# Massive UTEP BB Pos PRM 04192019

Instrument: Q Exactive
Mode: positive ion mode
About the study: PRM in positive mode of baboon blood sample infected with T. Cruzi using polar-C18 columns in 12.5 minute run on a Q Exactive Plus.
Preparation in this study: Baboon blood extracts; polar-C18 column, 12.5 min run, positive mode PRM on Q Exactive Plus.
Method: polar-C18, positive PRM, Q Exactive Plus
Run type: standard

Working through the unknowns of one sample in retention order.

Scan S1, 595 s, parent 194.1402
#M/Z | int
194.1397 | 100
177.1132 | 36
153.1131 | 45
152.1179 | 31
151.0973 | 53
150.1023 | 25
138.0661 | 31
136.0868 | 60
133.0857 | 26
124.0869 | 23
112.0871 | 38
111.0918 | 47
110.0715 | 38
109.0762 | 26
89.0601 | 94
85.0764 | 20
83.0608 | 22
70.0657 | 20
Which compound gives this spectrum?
Neutral losses: NH3 to 177.1132. Tentative composition C9H16N5+. (p = 0.81)

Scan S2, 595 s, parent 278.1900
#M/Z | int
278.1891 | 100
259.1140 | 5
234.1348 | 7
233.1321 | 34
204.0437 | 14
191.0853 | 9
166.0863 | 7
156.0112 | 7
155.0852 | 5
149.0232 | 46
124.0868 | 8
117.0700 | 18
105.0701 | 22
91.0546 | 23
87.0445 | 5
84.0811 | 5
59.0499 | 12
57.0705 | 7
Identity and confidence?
Neutral losses: C2H7N to 233.1321. Main product ions: 233.1321 C18H17+, 105.0701 C8H9+, 91.0546 C7H7+. The ion is C20H24N+. (p = 1.00)

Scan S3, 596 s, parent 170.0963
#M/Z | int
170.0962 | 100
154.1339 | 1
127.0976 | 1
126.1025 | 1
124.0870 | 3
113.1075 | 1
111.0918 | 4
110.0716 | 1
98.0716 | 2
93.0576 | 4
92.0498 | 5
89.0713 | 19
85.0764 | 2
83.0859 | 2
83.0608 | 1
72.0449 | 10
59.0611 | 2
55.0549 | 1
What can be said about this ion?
Neutral losses: C6H6 to 92.0498. Tentative composition C12H12N+. This scan alone may not settle the call.

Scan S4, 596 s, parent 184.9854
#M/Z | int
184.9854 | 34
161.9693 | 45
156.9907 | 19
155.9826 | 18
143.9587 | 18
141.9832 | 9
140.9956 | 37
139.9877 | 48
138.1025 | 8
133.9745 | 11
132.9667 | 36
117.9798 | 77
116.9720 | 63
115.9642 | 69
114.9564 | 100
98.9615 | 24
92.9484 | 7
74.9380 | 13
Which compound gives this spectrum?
Reads as inorganic or metal-containing ion. (p = 0.80)

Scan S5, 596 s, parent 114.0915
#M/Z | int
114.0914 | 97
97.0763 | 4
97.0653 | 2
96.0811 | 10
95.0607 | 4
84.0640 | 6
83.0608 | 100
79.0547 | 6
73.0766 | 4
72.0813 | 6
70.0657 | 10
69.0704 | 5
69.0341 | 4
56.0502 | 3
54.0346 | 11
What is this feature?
Neutral losses: H2O to 96.0811. Peaks explained: 96.0811 C6H10N+, 79.0547 C6H7+, 72.0813 C4H10N+, 70.0657 C4H8N+, 69.0704 C5H9+, 54.0346 C3H4N+. The ion is C6H12NO+.

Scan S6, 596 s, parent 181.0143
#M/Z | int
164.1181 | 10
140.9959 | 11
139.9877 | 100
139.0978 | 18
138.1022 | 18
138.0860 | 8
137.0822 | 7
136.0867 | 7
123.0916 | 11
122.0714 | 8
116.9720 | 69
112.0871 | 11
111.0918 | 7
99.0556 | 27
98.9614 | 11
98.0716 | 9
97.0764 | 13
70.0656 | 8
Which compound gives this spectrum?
Reads as nickel adduct ion (NiC6H9N3+). (p = 0.73)

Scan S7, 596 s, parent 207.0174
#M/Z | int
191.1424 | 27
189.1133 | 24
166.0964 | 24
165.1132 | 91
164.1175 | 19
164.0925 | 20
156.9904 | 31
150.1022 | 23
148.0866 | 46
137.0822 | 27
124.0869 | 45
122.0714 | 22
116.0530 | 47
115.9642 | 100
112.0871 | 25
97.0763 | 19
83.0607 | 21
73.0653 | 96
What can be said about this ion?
By mass alone: 83.0607 C4H7N2+.

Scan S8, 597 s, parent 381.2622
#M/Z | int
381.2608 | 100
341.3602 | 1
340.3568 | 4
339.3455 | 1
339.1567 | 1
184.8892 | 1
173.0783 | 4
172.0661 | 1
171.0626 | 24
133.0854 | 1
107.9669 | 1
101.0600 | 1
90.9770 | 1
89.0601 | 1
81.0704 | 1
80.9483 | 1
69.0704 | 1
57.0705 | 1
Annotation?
Main product ions: 173.0783 C6H14NaO4+, 171.0626 C6H12NaO4+. Tentative composition C20H38NaO5+. (p = 0.67)

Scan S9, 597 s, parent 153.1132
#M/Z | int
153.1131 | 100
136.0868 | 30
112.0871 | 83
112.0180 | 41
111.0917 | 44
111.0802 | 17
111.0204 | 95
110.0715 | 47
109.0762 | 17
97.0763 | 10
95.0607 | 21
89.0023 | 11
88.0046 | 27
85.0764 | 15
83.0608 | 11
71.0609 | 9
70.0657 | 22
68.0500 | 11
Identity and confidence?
Neutral losses: NH3 to 136.0868. Main product ions: 112.0871 C5H10N3+, 111.0917 C6H11N2+, 110.0715 C5H8N3+. Tentative composition C7H13N4+. (p = 0.83)

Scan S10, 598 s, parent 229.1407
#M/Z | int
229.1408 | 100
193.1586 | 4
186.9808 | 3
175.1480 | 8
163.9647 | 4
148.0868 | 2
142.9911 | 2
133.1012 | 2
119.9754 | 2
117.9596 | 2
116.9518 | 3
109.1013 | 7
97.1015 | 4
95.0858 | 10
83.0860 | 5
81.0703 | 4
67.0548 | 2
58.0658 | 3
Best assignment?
By mass alone: 148.0868 C8H10N3+.

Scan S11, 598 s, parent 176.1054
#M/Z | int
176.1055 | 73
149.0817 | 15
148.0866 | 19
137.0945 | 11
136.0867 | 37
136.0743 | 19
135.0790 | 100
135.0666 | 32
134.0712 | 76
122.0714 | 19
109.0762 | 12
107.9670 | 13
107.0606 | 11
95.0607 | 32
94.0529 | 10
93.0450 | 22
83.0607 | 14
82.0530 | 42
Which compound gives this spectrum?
By mass alone: 136.0867 C7H10N3+, 135.0666 C6H7N4+, 134.0712 C7H8N3+.

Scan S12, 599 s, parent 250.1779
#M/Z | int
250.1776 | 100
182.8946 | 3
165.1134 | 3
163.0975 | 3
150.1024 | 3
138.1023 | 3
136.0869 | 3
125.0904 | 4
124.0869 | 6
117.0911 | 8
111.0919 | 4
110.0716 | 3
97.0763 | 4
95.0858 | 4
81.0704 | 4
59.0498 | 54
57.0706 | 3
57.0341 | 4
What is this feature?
By mass alone: 117.0911 C6H13O2+, 59.0498 C3H7O+, 57.0341 C3H5O+.

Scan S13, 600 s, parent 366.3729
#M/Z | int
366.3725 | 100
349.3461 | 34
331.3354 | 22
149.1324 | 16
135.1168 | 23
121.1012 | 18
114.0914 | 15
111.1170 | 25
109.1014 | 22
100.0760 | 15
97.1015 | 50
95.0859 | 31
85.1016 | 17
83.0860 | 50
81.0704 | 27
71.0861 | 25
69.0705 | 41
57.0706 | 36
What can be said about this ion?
Neutral losses: NH3 to 349.3461. Likely formula C24H47NO ([M+H]+, ion C24H48NO+). (p = 0.95)

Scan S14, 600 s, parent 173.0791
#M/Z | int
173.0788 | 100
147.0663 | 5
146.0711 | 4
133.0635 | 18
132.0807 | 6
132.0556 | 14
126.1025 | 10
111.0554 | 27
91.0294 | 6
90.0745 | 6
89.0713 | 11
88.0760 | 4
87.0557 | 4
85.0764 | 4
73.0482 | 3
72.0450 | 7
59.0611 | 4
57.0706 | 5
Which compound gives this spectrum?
Tentative composition C7H10N4Na+. Another ion of the same compound would help confirm this.

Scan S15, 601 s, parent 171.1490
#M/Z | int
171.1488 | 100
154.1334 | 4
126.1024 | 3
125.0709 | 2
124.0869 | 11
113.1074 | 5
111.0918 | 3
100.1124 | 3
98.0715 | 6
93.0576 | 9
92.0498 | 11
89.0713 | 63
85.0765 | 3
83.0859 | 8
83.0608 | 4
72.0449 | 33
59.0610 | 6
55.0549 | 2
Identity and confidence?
Peaks explained: 92.0498 C6H6N+, 89.0713 C3H9N2O+, 72.0449 C3H6NO+. Likely formula C9H18N2O ([M+H]+, ion C9H19N2O+). (p = 0.85).
Ranked candidates for C9H18N2O [M+H]+: 3-Cyclohexyl-1,1-dimethylurea, CN(C)C(=O)NC1CCCCC1, p=0.26 | none of these, p=0.74

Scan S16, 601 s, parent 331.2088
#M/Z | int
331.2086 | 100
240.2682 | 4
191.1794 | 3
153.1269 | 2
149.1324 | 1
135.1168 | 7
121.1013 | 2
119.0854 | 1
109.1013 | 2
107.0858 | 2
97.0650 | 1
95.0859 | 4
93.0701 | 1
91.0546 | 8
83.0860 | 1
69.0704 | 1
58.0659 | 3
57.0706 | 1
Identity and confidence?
By mass alone: 135.1168 C10H15+, 95.0859 C7H11+, 91.0546 C7H7+. Possible markers: 91.0546 (benzyl or tropylium).

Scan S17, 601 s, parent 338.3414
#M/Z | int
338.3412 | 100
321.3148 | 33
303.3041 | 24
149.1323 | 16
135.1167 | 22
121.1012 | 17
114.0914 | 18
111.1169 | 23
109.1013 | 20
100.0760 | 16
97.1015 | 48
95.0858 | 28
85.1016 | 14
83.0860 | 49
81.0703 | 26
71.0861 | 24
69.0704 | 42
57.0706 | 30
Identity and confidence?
Neutral losses: NH3 to 321.3148, H2O + NH3 to 303.3041. Fragment formulas: 97.1015 C7H13+, 83.0860 C6H11+, 69.0704 C5H9+. Likely formula C22H43NO ([M+H]+, ion C22H44NO+). (p = 0.95)

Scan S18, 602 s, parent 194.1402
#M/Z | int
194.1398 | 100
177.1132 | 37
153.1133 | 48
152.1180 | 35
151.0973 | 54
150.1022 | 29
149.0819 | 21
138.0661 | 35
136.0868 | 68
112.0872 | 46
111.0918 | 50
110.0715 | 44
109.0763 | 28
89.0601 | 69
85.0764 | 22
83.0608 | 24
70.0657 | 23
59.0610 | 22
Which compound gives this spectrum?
Neutral losses: NH3 to 177.1132, C2H7N to 149.0819. Fragments: 153.1133 C7H13N4+, 151.0973 C7H11N4+, 136.0868 C7H10N3+, 112.0872 C5H10N3+, 111.0918 C6H11N2+, 110.0715 C5H8N3+. Tentative composition C9H16N5+. (p = 0.81)

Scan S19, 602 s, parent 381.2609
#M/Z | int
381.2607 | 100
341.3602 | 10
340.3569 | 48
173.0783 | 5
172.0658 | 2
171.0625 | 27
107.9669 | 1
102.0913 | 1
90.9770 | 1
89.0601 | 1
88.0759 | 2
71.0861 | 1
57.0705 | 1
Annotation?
Tentative composition C20H38NaO5+. Another ion of the same compound would help confirm this.

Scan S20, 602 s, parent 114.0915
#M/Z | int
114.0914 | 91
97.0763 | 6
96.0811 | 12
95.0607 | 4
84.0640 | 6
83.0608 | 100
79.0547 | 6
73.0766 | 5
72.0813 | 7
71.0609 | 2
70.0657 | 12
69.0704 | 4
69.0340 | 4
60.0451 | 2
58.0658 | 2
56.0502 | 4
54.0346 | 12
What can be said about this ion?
Neutral losses: H2O to 96.0811. Likely formula C6H11NO ([M+H]+, ion C6H12NO+).

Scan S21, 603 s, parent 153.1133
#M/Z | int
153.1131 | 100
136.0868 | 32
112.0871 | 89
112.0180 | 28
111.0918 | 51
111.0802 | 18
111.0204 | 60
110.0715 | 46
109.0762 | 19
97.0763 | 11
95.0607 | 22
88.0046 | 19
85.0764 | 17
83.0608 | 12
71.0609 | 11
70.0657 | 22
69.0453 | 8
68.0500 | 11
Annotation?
Neutral losses: NH3 to 136.0868. Tentative composition C7H13N4+. (p = 0.83)

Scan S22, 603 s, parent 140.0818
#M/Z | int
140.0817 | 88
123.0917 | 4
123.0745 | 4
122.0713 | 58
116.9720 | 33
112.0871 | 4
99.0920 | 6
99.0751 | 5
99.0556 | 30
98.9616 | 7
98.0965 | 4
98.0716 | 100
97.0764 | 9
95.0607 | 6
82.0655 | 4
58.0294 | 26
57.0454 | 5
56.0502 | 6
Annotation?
Neutral losses: H2O to 122.0713, C2H2O to 98.0716. Likely formula C6H9N3O ([M+H]+, ion C6H10N3O+). (p = 0.86)

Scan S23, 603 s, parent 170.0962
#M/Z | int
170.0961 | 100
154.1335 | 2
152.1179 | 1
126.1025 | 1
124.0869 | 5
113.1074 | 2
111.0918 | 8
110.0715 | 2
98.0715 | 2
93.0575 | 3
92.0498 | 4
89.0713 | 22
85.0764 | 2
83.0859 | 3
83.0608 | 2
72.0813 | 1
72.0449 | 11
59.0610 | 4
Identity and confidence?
Neutral losses: C6H6 to 92.0498. Tentative composition C12H12N+.

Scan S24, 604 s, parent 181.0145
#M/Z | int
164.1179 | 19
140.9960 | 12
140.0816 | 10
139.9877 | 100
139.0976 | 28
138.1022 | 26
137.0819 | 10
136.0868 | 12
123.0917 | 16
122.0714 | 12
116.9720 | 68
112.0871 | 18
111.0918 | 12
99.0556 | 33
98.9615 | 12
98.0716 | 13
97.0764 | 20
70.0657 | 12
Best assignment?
Reads as nickel adduct ion (NiC6H9N3+). (p = 0.73)

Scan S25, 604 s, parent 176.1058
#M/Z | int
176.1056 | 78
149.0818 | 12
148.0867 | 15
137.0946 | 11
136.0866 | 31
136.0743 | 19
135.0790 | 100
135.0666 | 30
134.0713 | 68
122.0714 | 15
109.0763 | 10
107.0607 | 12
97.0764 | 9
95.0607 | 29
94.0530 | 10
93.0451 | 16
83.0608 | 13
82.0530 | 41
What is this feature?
By mass alone: 136.0866 C7H10N3+, 135.0666 C6H7N4+, 134.0713 C7H8N3+.
